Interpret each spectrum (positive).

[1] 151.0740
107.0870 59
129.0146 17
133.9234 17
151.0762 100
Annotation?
Ion formula probably C9H11O2+. Eluted at 236 s.

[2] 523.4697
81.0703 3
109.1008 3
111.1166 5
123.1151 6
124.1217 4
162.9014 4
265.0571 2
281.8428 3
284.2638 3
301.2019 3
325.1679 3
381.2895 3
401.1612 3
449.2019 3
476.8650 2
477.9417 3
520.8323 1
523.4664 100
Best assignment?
Low-mass fragments fit 111.1166 C8H15+, 81.0703 C6H9+. Eluted at 464 s.

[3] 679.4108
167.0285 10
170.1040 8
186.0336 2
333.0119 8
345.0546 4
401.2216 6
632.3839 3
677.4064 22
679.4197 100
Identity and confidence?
Ion formula probably C39H60NaO8+. This ion alone may not settle the call. Eluted at 445 s.

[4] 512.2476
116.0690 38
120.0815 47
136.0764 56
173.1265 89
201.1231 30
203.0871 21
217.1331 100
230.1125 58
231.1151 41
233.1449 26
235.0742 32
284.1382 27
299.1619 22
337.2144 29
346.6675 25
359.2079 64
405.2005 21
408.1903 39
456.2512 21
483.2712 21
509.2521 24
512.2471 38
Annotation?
Low-mass fragments fit 116.0690 C5H10NO2+. Eluted at 193 s.

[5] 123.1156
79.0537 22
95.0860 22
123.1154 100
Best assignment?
Ion formula probably C9H15+. A better scan would help confirm this. Eluted at 297 s.
Peaks: m/z 79.0537 C6H7+ | m/z 95.0860 C7H11+ | m/z 123.1154 C9H15+ precursor

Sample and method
Organism: Staphylococcus aureus
Acquired on: maXis
Study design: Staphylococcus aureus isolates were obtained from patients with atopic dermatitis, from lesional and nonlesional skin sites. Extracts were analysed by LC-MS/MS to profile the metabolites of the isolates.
Material: bacterial isolate extract
Clinical group: atopic dermatitis
Extract: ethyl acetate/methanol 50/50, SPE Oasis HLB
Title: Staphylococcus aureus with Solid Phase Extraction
Keywords: metabolomics, LC-MS
